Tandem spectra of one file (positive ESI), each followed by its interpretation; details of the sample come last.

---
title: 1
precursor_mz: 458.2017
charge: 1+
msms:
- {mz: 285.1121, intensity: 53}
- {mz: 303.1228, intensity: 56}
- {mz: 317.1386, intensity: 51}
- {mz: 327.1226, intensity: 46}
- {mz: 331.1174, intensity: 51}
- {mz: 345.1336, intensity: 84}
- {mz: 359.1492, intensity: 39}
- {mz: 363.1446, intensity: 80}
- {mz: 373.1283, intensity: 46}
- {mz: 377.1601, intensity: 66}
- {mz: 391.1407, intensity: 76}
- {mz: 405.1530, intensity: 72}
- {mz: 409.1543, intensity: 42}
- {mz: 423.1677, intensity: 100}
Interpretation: Composition C21H32NO10+; not identified further. Confidence 1.00. Elutes at 344 s.
Fragment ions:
317.1386 C18H21O5+
327.1226 C19H19O5+
331.1174 C18H19O6+
345.1336 C19H21O6+
359.1492 C20H23O6+
363.1446 C19H23O7+
373.1283 C20H21O7+
377.1601 C20H25O7+

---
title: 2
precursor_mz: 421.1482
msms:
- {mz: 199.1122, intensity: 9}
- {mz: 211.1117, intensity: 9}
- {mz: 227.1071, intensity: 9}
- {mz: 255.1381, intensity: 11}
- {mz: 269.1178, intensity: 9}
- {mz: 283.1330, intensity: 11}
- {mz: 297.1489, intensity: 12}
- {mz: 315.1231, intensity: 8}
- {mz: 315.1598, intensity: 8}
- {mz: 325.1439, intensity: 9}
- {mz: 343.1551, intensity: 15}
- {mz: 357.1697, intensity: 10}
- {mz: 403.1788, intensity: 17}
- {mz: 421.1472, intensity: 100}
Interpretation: Composition C21H25O9+; not identified further. A better scan would help confirm this. Confidence 0.93. Elutes at 369 s.
Fragment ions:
199.1122 C14H15O+
211.1117 C15H15O+
227.1071 C15H15O2+
255.1381 C17H19O2+
269.1178 C17H17O3+
283.1330 C18H19O3+
297.1489 C19H21O3+
315.1231 C18H19O5+
315.1598 C19H23O4+
325.1439 C20H21O4+
343.1551 C20H23O5+
421.1472 precursor

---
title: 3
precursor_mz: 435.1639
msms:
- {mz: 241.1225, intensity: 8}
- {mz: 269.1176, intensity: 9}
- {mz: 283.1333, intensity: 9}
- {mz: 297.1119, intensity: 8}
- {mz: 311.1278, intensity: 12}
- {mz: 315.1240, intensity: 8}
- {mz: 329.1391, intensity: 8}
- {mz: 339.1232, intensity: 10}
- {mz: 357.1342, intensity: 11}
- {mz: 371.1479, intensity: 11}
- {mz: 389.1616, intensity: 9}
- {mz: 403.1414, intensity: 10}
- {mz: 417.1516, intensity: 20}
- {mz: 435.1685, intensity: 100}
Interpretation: Likely metal adduct ion. Confidence 0.58. Elutes at 340 s.

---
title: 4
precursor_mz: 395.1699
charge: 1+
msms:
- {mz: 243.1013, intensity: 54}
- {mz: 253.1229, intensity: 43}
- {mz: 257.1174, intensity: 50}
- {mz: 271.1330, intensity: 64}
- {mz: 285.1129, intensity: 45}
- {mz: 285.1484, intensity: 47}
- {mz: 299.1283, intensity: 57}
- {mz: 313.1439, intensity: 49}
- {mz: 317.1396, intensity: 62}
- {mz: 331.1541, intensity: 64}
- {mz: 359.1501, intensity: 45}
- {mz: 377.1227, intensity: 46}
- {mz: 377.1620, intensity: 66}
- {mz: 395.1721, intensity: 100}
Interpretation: C20H27O8+; most likely C20H26O8 as [M+H]+. No structure assigned. Confidence 0.93. Elutes at 310 s.
Fragment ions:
243.1013 C15H15O3+
253.1229 C17H17O2+
257.1174 C16H17O3+
271.1330 C17H19O3+
285.1129 C17H17O4+
285.1484 C18H21O3+
299.1283 C18H19O4+
313.1439 C19H21O4+
331.1541 C19H23O5+
395.1721 precursor

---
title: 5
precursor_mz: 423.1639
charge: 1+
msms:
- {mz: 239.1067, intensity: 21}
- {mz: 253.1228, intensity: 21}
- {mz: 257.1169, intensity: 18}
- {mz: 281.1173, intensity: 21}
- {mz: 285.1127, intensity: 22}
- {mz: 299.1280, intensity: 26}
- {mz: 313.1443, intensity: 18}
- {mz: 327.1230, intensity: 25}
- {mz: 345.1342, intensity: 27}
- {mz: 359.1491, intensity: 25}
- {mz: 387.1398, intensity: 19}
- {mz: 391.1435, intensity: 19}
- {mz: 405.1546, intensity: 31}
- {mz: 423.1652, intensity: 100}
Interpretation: C21H27O9+; most likely C21H26O9 as [M+H]+. No structure assigned. Confidence 0.88. Elutes at 321 s.
Fragment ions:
239.1067 C16H15O2+
253.1228 C17H17O2+
257.1169 C16H17O3+
281.1173 C18H17O3+
285.1127 C17H17O4+
299.1280 C18H19O4+
313.1443 C19H21O4+
327.1230 C19H19O5+
345.1342 C19H21O6+
359.1491 C20H23O6+
405.1546 C21H25O8+
423.1652 precursor

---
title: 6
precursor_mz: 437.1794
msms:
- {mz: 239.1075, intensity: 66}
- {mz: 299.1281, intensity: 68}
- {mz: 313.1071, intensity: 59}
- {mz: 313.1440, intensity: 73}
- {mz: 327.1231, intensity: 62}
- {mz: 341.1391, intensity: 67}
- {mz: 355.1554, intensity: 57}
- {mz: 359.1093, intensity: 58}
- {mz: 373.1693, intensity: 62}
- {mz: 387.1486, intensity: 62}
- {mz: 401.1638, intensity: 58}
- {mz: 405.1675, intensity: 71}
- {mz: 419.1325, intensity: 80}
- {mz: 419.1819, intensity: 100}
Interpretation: C22H29O9+; most likely C22H28O9 as [M+H]+. No structure assigned. A better scan would help confirm this. Confidence 0.84. Elutes at 313 s.
Fragment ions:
239.1075 C16H15O2+
299.1281 C18H19O4+
313.1440 C19H21O4+
327.1231 C19H19O5+
341.1391 C20H21O5+

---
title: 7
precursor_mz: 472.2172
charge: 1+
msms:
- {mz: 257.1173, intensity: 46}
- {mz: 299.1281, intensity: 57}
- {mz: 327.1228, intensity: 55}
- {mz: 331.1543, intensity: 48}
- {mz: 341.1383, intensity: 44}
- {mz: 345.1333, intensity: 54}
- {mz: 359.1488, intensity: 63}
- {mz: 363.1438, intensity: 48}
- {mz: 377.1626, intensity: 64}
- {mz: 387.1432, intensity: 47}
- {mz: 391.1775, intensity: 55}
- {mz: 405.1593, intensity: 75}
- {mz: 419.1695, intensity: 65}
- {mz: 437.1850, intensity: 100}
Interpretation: C22H34NO10+; most likely C22H30O10 as [M+NH4]+. No structure assigned. Elutes at 376 s.

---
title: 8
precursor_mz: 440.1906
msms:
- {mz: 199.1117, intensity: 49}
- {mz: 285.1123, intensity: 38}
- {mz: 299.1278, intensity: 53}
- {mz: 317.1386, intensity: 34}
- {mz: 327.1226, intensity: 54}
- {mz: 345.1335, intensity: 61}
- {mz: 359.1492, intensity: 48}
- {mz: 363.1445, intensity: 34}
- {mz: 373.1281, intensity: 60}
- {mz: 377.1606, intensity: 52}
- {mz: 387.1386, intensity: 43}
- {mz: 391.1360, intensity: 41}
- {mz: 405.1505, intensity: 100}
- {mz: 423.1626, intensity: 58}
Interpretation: Composition C21H30NO9+; not identified further. Confidence 1.00. Elutes at 365 s.
Fragment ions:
199.1117 C14H15O+
299.1278 C18H19O4+
317.1386 C18H21O5+
327.1226 C19H19O5+
345.1335 C19H21O6+
359.1492 C20H23O6+
363.1445 C19H23O7+
373.1281 C20H21O7+
377.1606 C20H25O7+

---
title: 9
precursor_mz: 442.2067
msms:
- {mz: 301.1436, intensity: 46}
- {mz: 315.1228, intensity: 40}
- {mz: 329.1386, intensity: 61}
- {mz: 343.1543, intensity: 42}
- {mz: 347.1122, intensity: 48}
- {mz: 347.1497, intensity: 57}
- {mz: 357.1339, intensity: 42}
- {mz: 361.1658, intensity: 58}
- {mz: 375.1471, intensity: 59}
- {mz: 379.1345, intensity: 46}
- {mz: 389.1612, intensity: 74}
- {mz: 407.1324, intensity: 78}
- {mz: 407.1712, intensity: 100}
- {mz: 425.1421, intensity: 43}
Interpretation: C21H32NO9+; most likely C21H28O9 as [M+NH4]+. No structure assigned. Elutes at 339 s.

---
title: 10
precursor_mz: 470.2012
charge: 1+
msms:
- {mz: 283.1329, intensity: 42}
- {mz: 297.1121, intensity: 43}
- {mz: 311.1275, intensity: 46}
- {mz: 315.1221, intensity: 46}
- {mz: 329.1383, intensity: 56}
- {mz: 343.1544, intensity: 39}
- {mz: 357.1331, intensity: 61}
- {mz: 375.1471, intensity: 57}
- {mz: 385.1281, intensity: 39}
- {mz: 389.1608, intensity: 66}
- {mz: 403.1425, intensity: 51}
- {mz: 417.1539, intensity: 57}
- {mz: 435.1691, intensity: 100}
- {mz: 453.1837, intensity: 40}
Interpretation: Composition C22H32NO10+; not identified further. Confidence 1.00. Elutes at 321 s.
Fragment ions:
311.1275 C19H19O4+
329.1383 C19H21O5+
343.1544 C20H23O5+
357.1331 C20H21O6+
385.1281 C21H21O7+
417.1539 C22H25O8+

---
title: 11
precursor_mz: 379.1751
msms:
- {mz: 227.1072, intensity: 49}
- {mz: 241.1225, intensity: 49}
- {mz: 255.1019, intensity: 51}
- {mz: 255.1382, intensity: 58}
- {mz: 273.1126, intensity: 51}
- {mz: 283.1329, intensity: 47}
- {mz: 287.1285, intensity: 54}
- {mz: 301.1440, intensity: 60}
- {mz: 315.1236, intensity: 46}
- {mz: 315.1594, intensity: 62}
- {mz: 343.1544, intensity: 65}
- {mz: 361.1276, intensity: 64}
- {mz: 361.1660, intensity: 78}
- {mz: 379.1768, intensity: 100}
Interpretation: C20H27O7+; most likely C20H26O7 as [M+H]+. No structure assigned. Confidence 0.90. Elutes at 344 s.
Fragment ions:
227.1072 C15H15O2+
241.1225 C16H17O2+
255.1382 C17H19O2+
273.1126 C16H17O4+
283.1329 C18H19O3+
287.1285 C17H19O4+
301.1440 C18H21O4+
315.1236 C18H19O5+
315.1594 C19H23O4+
343.1544 C20H23O5+
379.1768 precursor

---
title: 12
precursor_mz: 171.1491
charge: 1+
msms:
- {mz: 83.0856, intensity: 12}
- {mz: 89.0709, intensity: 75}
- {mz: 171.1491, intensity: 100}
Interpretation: C9H19N2O+; most likely C9H18N2O as [M+H]+. No structure assigned. Confidence 0.93. Elutes at 337 s.
Candidates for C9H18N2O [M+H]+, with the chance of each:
0.08 2-amino-N-cyclohexylpropanamide, CC(N)C(=O)NC1CCCCC1
0.04 2-(methylamino)-N-(1-methylcyclopentyl)acetamide, CNCC(=O)NC1(C)CCCC1
0.04 1-Cyclohexyl-3-ethylurea, CCNC(=O)NC1CCCCC1
0.84 something else
Fragment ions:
83.0856 C6H11+
89.0709 C3H9N2O+
171.1491 precursor

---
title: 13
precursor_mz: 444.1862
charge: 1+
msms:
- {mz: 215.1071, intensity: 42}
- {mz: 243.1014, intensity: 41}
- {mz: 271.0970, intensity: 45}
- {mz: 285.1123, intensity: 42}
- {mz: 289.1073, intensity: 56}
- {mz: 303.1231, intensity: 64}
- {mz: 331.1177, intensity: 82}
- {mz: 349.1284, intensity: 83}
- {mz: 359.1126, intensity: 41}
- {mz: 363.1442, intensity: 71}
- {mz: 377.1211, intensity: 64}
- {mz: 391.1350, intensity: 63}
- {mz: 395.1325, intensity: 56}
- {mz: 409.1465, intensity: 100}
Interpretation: Composition C20H30NO10+; not identified further. Confidence 1.00. Elutes at 336 s.
Fragment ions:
215.1071 C14H15O2+
243.1014 C15H15O3+
285.1123 C17H17O4+
303.1231 C17H19O5+
331.1177 C18H19O6+
349.1284 C18H21O7+
359.1126 C19H19O7+
363.1442 C19H23O7+

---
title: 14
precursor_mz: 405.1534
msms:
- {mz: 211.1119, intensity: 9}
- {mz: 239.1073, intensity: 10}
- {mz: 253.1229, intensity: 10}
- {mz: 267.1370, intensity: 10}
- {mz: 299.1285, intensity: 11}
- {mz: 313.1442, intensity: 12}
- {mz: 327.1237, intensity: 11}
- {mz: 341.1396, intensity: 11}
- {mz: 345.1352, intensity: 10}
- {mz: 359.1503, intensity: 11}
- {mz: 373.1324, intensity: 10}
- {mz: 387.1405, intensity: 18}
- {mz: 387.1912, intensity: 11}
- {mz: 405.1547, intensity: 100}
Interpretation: Tentative composition C21H25O8+. Another ion of the same compound would help confirm this. Confidence 0.74. Elutes at 322 s.
Fragment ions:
211.1119 C15H15O+
239.1073 C16H15O2+
253.1229 C17H17O2+
299.1285 C18H19O4+
313.1442 C19H21O4+
327.1237 C19H19O5+
405.1547 precursor

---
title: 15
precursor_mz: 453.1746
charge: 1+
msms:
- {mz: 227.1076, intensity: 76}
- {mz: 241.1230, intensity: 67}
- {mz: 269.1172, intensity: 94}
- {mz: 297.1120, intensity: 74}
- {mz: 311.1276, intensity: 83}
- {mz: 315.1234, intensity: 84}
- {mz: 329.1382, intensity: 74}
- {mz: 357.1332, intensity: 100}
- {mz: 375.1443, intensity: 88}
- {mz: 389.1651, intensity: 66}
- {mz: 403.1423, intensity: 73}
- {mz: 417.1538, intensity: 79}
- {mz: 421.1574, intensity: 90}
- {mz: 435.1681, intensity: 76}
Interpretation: C22H29O10+; most likely C22H28O10 as [M+H]+. No structure assigned. A better scan would help confirm this. Confidence 0.86. Elutes at 317 s.
Fragment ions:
227.1076 C15H15O2+
241.1230 C16H17O2+
269.1172 C17H17O3+
311.1276 C19H19O4+
315.1234 C18H19O5+
329.1382 C19H21O5+
357.1332 C20H21O6+
375.1443 C20H23O7+
417.1538 C22H25O8+

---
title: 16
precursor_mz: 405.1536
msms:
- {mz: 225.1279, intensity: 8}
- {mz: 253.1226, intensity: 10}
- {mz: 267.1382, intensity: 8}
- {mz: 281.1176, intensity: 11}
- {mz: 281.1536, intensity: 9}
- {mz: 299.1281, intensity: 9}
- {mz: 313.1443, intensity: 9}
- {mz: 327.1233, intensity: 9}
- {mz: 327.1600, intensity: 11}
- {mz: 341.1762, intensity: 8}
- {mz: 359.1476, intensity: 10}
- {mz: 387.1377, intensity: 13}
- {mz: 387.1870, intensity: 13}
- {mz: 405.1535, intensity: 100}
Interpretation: Tentative composition C21H25O8+. A better scan would help confirm this. Confidence 0.79. Elutes at 359 s.
Fragment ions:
225.1279 C16H17O+
253.1226 C17H17O2+
267.1382 C18H19O2+
281.1176 C18H17O3+
281.1536 C19H21O2+
299.1281 C18H19O4+
313.1443 C19H21O4+
327.1233 C19H19O5+
327.1600 C20H23O4+
405.1535 precursor

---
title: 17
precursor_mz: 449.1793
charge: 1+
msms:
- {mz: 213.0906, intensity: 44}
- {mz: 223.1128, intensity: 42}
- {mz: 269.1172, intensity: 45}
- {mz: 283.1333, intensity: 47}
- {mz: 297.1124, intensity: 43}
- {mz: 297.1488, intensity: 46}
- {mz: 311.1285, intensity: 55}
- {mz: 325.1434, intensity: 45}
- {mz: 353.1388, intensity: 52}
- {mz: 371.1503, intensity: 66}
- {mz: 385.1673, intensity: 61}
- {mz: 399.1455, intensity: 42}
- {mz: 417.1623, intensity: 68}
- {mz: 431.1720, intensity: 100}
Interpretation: Composition C23H29O9+; not identified further. A better scan would help confirm this. Confidence 0.93. Elutes at 342 s.
Fragment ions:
213.0906 C14H13O2+
223.1128 C16H15O+
269.1172 C17H17O3+
283.1333 C18H19O3+
297.1124 C18H17O4+
297.1488 C19H21O3+
311.1285 C19H19O4+
325.1434 C20H21O4+
353.1388 C21H21O5+

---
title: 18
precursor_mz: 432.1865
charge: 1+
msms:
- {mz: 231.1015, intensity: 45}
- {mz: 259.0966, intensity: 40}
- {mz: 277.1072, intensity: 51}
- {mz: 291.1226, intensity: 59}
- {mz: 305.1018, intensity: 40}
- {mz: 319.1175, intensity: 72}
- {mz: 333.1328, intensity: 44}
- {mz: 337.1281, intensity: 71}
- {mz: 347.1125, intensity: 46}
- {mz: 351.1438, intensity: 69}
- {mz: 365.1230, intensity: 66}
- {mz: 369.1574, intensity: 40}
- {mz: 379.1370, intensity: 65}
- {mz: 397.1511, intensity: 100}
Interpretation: C19H30NO10+; most likely C19H26O10 as [M+NH4]+. No structure assigned. Confidence 0.93. Elutes at 310 s.
Fragment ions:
231.1015 C14H15O3+
291.1226 C16H19O5+
305.1018 C16H17O6+
319.1175 C17H19O6+
333.1328 C18H21O6+
337.1281 C17H21O7+
347.1125 C18H19O7+
351.1438 C18H23O7+
365.1230 C18H21O8+

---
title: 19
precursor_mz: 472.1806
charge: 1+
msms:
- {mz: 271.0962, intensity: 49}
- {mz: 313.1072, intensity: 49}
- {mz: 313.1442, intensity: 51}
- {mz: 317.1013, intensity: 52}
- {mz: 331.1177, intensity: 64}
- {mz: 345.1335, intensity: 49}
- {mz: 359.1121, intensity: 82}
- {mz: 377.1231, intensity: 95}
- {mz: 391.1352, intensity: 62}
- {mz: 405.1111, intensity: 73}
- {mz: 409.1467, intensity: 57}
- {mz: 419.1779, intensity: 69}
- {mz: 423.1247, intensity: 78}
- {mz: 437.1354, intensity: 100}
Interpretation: Composition C21H30NO11+; not identified further. Elutes at 308 s.

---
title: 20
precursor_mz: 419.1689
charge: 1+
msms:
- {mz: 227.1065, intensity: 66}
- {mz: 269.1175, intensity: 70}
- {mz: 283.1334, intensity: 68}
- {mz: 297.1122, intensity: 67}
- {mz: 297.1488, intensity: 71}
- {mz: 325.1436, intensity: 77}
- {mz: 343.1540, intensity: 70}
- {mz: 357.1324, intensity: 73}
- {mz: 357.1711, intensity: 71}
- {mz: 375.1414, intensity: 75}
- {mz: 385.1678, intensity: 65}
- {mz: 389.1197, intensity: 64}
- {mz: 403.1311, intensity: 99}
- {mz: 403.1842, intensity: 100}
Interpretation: Likely calcium adduct ion: CaC16H31N2O8+. Confidence 0.58. Elutes at 325 s.

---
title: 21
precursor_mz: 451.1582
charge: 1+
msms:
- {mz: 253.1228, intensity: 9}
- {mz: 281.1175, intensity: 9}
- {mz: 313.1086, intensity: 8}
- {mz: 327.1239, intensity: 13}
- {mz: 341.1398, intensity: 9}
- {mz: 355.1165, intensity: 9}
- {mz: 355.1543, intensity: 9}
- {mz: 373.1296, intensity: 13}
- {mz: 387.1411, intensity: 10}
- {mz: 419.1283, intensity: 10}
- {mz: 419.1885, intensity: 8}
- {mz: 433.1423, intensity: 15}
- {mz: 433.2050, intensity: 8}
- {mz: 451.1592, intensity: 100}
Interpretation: Likely metal adduct ion. Confidence 0.66. Elutes at 321 s.

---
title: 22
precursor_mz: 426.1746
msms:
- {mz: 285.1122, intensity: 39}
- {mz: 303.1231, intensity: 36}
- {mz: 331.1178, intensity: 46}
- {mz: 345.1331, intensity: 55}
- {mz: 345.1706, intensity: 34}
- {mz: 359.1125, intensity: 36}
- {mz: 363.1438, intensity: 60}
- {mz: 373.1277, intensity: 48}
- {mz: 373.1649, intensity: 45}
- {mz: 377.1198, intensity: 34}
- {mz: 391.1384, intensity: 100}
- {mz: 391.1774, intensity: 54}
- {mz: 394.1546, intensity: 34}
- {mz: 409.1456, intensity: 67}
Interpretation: Tentative composition C20H28NO9+. Another ion of the same compound would help confirm this. Confidence 0.76. Elutes at 316 s.
Fragment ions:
285.1122 C17H17O4+
303.1231 C17H19O5+
331.1178 C18H19O6+
345.1331 C19H21O6+
359.1125 C19H19O7+
363.1438 C19H23O7+
373.1277 C20H21O7+
391.1384 C20H23O8+

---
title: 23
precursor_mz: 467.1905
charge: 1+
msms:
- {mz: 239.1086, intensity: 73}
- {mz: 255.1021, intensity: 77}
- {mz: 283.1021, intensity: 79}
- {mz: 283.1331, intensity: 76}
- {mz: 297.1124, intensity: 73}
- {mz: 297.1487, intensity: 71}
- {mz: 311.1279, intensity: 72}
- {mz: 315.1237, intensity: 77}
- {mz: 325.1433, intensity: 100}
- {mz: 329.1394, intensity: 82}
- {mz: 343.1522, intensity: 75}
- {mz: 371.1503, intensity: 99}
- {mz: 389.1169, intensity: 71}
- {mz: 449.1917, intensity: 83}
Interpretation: Tentative composition C23H31O10+. Confidence 0.78. Elutes at 337 s.
Fragment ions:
255.1021 C16H15O3+
283.1021 C10H19O9+
283.1331 C18H19O3+
297.1487 C19H21O3+
315.1237 C18H19O5+
325.1433 C20H21O4+
329.1394 C19H21O5+

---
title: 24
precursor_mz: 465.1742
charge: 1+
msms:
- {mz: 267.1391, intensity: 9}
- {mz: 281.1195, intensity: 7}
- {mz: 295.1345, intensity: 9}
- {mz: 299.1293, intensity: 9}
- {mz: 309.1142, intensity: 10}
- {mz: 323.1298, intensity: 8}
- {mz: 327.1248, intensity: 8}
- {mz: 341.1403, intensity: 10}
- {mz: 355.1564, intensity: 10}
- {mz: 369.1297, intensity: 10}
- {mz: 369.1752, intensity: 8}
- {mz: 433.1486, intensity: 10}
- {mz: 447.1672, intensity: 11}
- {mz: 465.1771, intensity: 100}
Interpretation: Tentative composition C23H29O10+. A better scan would help confirm this. Elutes at 371 s.

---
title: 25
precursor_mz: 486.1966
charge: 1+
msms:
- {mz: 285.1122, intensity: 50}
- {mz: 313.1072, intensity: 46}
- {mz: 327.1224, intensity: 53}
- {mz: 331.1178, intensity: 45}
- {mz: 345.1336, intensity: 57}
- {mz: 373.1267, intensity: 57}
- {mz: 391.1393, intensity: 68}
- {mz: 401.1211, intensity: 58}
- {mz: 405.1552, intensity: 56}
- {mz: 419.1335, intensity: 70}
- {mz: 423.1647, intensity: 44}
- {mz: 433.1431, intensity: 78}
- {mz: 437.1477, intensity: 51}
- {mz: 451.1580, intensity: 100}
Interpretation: Composition C22H32NO11+; not identified further. Confidence 1.00. Elutes at 324 s.
Fragment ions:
327.1224 C19H19O5+
345.1336 C19H21O6+
391.1393 C20H23O8+
405.1552 C21H25O8+
419.1335 C21H23O9+
423.1647 C21H27O9+

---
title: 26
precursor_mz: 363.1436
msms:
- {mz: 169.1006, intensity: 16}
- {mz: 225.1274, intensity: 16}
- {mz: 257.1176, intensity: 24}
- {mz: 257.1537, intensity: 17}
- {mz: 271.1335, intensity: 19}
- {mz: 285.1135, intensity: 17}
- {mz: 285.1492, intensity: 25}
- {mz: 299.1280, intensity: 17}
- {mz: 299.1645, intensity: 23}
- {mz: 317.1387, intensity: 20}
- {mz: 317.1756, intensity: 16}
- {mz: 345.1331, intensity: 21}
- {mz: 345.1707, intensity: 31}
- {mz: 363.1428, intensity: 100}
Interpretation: C19H23O7+; most likely C19H22O7 as [M+H]+. No structure assigned. Confidence 0.85. Elutes at 356 s.
Fragment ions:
169.1006 C13H13+
225.1274 C16H17O+
257.1176 C16H17O3+
257.1537 C17H21O2+
271.1335 C17H19O3+
285.1492 C18H21O3+
299.1280 C18H19O4+
317.1387 C18H21O5+
345.1331 C19H21O6+
363.1428 precursor

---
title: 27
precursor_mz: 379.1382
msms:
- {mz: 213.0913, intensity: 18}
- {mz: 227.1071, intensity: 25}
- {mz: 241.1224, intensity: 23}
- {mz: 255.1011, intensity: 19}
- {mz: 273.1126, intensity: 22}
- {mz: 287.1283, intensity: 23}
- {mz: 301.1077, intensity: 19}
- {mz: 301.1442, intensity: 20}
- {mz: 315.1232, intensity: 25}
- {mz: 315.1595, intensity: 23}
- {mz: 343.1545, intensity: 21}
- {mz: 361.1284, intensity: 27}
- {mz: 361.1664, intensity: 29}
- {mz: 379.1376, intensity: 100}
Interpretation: Tentative composition C19H23O8+. Confidence 0.82. Elutes at 315 s.
Fragment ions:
213.0913 C14H13O2+
227.1071 C15H15O2+
241.1224 C16H17O2+
255.1011 C16H15O3+
273.1126 C16H17O4+
287.1283 C17H19O4+
301.1077 C17H17O5+
301.1442 C18H21O4+
315.1232 C18H19O5+
361.1284 C19H21O7+
379.1376 precursor

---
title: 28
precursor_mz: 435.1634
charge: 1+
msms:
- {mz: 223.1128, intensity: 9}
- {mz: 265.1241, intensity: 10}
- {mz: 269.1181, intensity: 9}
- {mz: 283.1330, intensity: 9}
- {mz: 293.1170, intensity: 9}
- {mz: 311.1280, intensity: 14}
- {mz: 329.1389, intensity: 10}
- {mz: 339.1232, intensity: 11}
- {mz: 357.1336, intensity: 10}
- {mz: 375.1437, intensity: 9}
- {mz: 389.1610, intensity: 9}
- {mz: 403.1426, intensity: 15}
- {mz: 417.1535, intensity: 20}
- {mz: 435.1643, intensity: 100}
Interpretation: Tentative composition C22H27O9+. A better scan would help confirm this. Confidence 0.80. Elutes at 320 s.
Fragment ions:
269.1181 C17H17O3+
283.1330 C18H19O3+
293.1170 C19H17O3+
311.1280 C19H19O4+
329.1389 C19H21O5+
339.1232 C20H19O5+
357.1336 C20H21O6+
375.1437 C20H23O7+
417.1535 C22H25O8+
435.1643 precursor

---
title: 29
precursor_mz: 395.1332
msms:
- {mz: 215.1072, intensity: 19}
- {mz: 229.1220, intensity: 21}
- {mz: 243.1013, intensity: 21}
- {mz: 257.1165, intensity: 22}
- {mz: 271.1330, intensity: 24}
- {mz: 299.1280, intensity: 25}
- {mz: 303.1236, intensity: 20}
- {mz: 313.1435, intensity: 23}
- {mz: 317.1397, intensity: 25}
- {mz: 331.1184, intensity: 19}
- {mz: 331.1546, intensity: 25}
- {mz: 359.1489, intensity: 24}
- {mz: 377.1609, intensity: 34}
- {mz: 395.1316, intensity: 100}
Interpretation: C19H23O9+; most likely C19H22O9 as [M+H]+. No structure assigned. A better scan would help confirm this. Confidence 0.87. Elutes at 315 s.
Fragment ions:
215.1072 C14H15O2+
229.1220 C15H17O2+
243.1013 C15H15O3+
257.1165 C16H17O3+
271.1330 C17H19O3+
299.1280 C18H19O4+
303.1236 C17H19O5+
331.1184 C18H19O6+
395.1316 precursor

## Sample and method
Source given for the study: environmental samples
Acquired on: Q Exactive
Sample: extract: solid phase extraction (PPL), methanol; material: dissolved organic matter from seawater (PPL extract); setting: Station M; method: C18 reverse phase, Q Exactive, positive ESI
Data set: Lab ETNP 2017 and 2018
MassIVE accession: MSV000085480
